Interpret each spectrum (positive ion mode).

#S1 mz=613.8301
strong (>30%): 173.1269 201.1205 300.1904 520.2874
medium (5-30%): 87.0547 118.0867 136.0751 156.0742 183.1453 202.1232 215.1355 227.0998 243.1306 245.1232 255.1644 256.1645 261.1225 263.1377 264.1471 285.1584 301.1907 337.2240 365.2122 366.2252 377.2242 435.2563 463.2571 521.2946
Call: Fragments with one fitting formula: 118.0867 C5H12NO2+, 87.0547 C3H7N2O+. tR 244 s.

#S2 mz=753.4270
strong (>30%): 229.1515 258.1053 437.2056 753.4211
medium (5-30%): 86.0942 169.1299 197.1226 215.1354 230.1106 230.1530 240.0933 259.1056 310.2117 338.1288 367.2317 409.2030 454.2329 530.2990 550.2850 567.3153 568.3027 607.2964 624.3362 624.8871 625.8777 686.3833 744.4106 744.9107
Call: Fragments with one fitting formula: 86.0942 C5H12N+. tR 251 s.

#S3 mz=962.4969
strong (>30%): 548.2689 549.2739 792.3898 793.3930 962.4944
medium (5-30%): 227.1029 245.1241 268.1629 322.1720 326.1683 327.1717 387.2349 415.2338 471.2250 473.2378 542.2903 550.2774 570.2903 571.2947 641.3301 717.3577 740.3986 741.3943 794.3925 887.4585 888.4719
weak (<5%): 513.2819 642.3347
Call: Likely formula C48H67N9O12 ([M+H]+, ion C48H68N9O12+). Class: Carboxylic acids and derivatives. Confidence 0.84. tR 258 s.
Annotated peaks: m/z 887.4585 C46H63N8O10+ (C2H5NO2 lost); m/z 962.4944 precursor
Structure candidates for C48H67N9O12 [M+H]+, most likely first: CC(NC(=O)C(N)C(C)C)C(=O)N1CCCC1C(=O)NC(Cc1ccccc1)C(=O)N1CCCC1C(=O)NC(CCC(=O)O)C(=O)NC(C(=O)NC(Cc1ccccc1)C(=O)NCC(=O)O)C(C)C (in silico): 0.14; other: 0.86

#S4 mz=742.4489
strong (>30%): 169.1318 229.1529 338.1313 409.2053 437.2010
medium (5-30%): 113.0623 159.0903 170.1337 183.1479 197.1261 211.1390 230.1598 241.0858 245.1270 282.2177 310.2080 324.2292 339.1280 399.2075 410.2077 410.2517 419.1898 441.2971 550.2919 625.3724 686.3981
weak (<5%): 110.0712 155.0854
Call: Ion formula probably C38H60N7O8+. Confidence 0.63. tR 269 s.
Annotated peaks: m/z 110.0712 C5H8N3+; m/z 155.0854 C12H11+; m/z 159.0903 C10H11N2+; m/z 169.1318 C9H17N2O+; m/z 183.1479 C10H19N2O+; m/z 197.1261 C10H17N2O2+; m/z 211.1390 C6H19N4O4+; m/z 229.1529 C11H21N2O3+; m/z 230.1598 C9H20N5O2+; m/z 245.1270 C14H17N2O2+

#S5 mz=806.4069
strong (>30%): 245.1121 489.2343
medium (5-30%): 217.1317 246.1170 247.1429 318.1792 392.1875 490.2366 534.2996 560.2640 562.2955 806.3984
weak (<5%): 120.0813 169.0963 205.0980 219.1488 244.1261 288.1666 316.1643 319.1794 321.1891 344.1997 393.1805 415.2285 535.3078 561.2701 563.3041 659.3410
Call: [M+H]+ of C41H55N7O10; a weak lead is CC(NC(=O)C(NC(=O)C(N)Cc1ccccc1)C(C)C)C(=O)N1CCCC1C(=O)NC(Cc1ccccc1)C(=O)N1CCCC1C(=O)NC(CCC(=O)O)C(=O)O or something close to it. Class: Carboxylic acids and derivatives. Confidence 0.59. tR 236 s.
Annotated peaks: m/z 217.1317 C13H17N2O+; m/z 219.1488 C13H19N2O+; m/z 247.1429 C14H19N2O2+; m/z 806.3984 precursor
Structure candidates for C41H55N7O10 [M+H]+, most likely first: CC(NC(=O)C(NC(=O)C(N)Cc1ccccc1)C(C)C)C(=O)N1CCCC1C(=O)NC(Cc1ccccc1)C(=O)N1CCCC1C(=O)NC(CCC(=O)O)C(=O)O: 0.59; other: 0.41

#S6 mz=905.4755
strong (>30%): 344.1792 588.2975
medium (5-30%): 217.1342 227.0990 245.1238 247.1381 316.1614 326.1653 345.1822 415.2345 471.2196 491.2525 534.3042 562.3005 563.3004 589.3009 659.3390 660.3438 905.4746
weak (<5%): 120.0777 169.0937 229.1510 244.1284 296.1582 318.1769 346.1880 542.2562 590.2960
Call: [M+H]+ of C46H64N8O11; a weak lead is CC(NC(=O)C(NC(=O)C(N)Cc1ccccc1)C(C)C)C(=O)N1CCCC1C(=O)NC(Cc1ccccc1)C(=O)N1CCCC1C(=O)NC(CCC(=O)O)C(=O)NC(C(=O)O)C(C)C or something close to it. Class: Carboxylic acids and derivatives. Confidence 0.65. tR 256 s.
Structure candidates for C46H64N8O11 [M+H]+, most likely first: CC(NC(=O)C(NC(=O)C(N)Cc1ccccc1)C(C)C)C(=O)N1CCCC1C(=O)NC(Cc1ccccc1)C(=O)N1CCCC1C(=O)NC(CCC(=O)O)C(=O)NC(C(=O)O)C(C)C: 0.65; other: 0.35

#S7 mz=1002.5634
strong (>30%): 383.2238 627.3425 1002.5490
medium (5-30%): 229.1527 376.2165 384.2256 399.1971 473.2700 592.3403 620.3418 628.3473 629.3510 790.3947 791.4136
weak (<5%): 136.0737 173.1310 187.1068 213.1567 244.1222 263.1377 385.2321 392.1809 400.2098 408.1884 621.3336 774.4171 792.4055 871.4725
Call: Likely formula C52H75N9O11 ([M+H]+, ion C52H76N9O11+). Confidence 0.85. tR 267 s.
Annotated peaks: m/z 229.1527 C11H21N2O3+; m/z 1002.5490 precursor

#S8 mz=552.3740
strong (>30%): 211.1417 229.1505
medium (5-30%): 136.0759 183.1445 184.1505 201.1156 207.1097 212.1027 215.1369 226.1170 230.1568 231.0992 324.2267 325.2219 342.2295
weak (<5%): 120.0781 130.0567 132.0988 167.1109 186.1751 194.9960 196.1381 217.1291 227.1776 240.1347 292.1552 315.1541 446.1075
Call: Ion formula probably C28H50N5O6+. Confidence 0.64. tR 251 s.
Annotated peaks: m/z 120.0781 C8H10N+; m/z 136.0759 C8H10NO+; m/z 167.1109 C4H15N4O3+; m/z 196.1381 C5H18N5O3+; m/z 207.1097 C11H15N2O2+; m/z 211.1417 C11H19N2O2+; m/z 215.1369 C10H19N2O3+; m/z 226.1170 C10H16N3O3+; m/z 227.1776 C17H23+; m/z 231.0992 C14H15O3+; m/z 292.1552 C17H18N5+; m/z 315.1541 C14H23N2O6+; m/z 324.2267 C17H30N3O3+; m/z 325.2219 C16H29N4O3+; m/z 342.2295 C12H32N5O6+
Structure candidates for C28H49N5O6 [M+H]+, most likely first: CCC(C)C(N)C(=O)N1CCCC1C(=O)NC(C(=O)N1CCCC1C(=O)NC(C(=O)O)C(C)CC)C(C)CC (in silico): 0.13; other: 0.87

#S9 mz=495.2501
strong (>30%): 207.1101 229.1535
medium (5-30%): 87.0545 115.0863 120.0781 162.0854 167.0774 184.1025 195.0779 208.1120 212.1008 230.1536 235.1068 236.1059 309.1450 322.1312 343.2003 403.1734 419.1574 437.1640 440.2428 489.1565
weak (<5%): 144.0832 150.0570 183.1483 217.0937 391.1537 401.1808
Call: Fragments with one fitting formula: 115.0863 C5H11N2O+, 87.0545 C3H7N2O+. tR 236 s.

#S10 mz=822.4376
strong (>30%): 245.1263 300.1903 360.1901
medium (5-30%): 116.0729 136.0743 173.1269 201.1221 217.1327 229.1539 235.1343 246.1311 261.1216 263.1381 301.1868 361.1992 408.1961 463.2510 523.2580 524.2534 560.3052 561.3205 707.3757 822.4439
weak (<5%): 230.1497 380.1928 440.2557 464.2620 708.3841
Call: Likely formula C42H59N7O10 ([M+H]+, ion C42H60N7O10+). Class: Carboxylic acids and derivatives. Confidence 0.87. tR 256 s.
Annotated peaks: m/z 136.0743 C8H10NO+; m/z 173.1269 C8H17N2O2+; m/z 201.1221 C9H17N2O3+; m/z 217.1327 C13H17N2O+; m/z 229.1539 C11H21N2O3+; m/z 245.1263 C14H17N2O2+; m/z 261.1216 C14H17N2O3+
Structure candidates for C42H59N7O10 [M+H]+, most likely first: CC(C)CC(NC(=O)C(N)CO)C(=O)NC(C(=O)NC(Cc1ccc(O)cc1)C(=O)N1CCCC1C(=O)NC(Cc1ccccc1)C(=O)N1CCCC1C(=O)O)C(C)C (in silico): 0.11; CCC(C)C(NC(=O)C(N)CO)C(=O)NC(C(=O)NC(Cc1ccc(O)cc1)C(=O)N1CCCC1C(=O)NC(Cc1ccccc1)C(=O)N1CCCC1C(=O)O)C(C)C (in silico): 0.04; other: 0.85

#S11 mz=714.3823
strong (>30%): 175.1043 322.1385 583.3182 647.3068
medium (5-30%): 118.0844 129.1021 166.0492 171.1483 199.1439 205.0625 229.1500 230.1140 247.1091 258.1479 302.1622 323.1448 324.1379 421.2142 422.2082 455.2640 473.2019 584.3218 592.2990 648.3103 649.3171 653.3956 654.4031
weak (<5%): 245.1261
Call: Fragments with one fitting formula: 129.1021 C6H13N2O+, 118.0844 C5H12NO2+. tR 256 s.

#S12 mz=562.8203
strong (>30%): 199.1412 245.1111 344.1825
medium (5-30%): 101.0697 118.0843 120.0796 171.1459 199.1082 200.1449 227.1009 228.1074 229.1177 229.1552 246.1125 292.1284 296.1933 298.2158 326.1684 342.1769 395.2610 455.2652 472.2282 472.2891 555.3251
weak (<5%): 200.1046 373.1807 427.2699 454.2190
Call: Fragments with one fitting formula: 120.0796 C8H10N+, 118.0843 C5H12NO2+, 101.0697 C4H9N2O+. tR 256 s.

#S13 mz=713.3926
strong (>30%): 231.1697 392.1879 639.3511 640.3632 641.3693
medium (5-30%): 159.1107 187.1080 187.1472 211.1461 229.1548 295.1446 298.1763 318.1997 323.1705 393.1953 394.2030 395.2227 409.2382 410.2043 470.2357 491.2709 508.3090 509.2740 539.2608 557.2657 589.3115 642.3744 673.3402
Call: No annotation. tR 264 s.

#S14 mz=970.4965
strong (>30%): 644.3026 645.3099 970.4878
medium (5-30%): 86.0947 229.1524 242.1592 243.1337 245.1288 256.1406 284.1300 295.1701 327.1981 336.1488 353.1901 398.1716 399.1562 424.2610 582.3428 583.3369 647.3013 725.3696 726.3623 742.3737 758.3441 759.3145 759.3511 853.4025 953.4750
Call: Ion formula probably C45H68N11O13+. This spectrum alone may not be enough to confirm it. Confidence 0.60. tR 241 s.
Annotated peaks: m/z 86.0947 C5H12N+; m/z 229.1524 C11H21N2O3+; m/z 242.1592 C10H20N5O2+; m/z 759.3145 C35H47N6O13+; m/z 853.4025 C41H57N8O12+ (C4H11N3O lost); m/z 970.4878 precursor

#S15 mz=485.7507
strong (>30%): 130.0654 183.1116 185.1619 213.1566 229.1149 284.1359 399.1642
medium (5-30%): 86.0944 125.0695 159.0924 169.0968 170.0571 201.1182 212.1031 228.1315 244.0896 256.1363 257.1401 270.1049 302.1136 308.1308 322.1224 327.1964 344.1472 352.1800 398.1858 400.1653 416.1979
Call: Fragments with one fitting formula: 86.0944 C5H12N+. tR 240 s.

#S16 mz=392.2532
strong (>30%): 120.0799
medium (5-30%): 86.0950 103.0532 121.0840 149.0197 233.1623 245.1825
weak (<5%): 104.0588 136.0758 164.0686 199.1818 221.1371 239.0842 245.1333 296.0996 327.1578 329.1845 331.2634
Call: [M+H]+ of C21H33N3O4; a weak lead is Phe-Ile-Leu, CCC(C)C(NC(=O)C(N)Cc1ccccc1)C(=O)NC(CC(C)C)C(=O)O or something close to it. Class: Polypeptides. Confidence 0.52. tR 245 s.
Annotated peaks: m/z 86.0950 C5H12N+; m/z 103.0532 C8H7+; m/z 120.0799 C8H10N+; m/z 233.1623 C14H21N2O+ (C7H13NO3 lost); m/z 245.1825 C12H25N2O3+ (C9H9NO lost)

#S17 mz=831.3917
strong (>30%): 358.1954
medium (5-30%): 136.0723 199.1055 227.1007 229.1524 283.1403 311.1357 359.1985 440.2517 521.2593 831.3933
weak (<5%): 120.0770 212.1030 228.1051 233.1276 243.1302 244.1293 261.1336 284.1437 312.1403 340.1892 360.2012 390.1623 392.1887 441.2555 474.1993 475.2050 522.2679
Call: [M+H]+ of C43H54N6O11; a weak lead is CC(C)CC(NC(=O)C(CCC(=O)O)NC(=O)C1CCCN1C(=O)C(Cc1ccc(O)cc1)NC(=O)C(Cc1ccccc1)NC(=O)C(N)Cc1ccc(O)cc1)C(=O)O or something close to it. Class: Polypeptides. Confidence 0.52. tR 250 s.
Annotated peaks: m/z 199.1055 C9H15N2O3+; m/z 229.1524 C11H21N2O3+; m/z 283.1403 C17H19N2O2+; m/z 311.1357 C18H19N2O3+; m/z 831.3933 precursor
Structure candidates for C43H54N6O11 [M+H]+, most likely first: CC(C)CC(NC(=O)C(CCC(=O)O)NC(=O)C1CCCN1C(=O)C(Cc1ccc(O)cc1)NC(=O)C(Cc1ccccc1)NC(=O)C(N)Cc1ccc(O)cc1)C(=O)O: 0.38; other: 0.62

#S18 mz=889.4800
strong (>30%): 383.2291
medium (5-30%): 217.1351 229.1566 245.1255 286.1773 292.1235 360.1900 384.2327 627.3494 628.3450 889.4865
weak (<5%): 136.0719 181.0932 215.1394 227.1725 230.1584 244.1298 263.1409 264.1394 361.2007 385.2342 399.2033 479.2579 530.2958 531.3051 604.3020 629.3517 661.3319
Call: [M+H]+ of C46H64N8O10; a weak lead is CCC(C)C(NC(=O)C1CCCN1C(=O)CNC(=O)C1CCCN1C(=O)C(Cc1ccccc1)NC(=O)C1CCCN1C(=O)C(Cc1ccc(O)cc1)NC(=O)C(N)C(C)C)C(=O)O or something close to it. Class: Carboxylic acids and derivatives. Confidence 0.51. tR 258 s.
Annotated peaks: m/z 229.1566 C16H21O+; m/z 292.1235 C9H18N5O6+
Structure candidates for C46H64N8O10 [M+H]+, most likely first: CCC(C)C(NC(=O)C1CCCN1C(=O)CNC(=O)C1CCCN1C(=O)C(Cc1ccccc1)NC(=O)C1CCCN1C(=O)C(Cc1ccc(O)cc1)NC(=O)C(N)C(C)C)C(=O)O: 0.38; other: 0.62

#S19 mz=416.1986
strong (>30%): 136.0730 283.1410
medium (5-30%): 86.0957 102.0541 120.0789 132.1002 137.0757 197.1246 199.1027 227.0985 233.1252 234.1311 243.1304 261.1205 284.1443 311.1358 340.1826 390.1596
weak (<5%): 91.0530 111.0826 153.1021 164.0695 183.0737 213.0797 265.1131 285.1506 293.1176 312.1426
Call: Fragments with one fitting formula: 102.0541 C4H8NO2+, 86.0957 C5H12N+. tR 250 s.

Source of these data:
Sample origin: Mus musculus
Instrument: maXis
Preparation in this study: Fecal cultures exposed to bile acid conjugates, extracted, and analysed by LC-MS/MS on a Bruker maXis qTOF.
This injection: method: LC-MS maXis; dose: 50 uM; material: fecal culture; treatment: Gly-conjugated bile acid
Project: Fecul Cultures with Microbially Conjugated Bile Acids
Keywords: Bile acid
Accession: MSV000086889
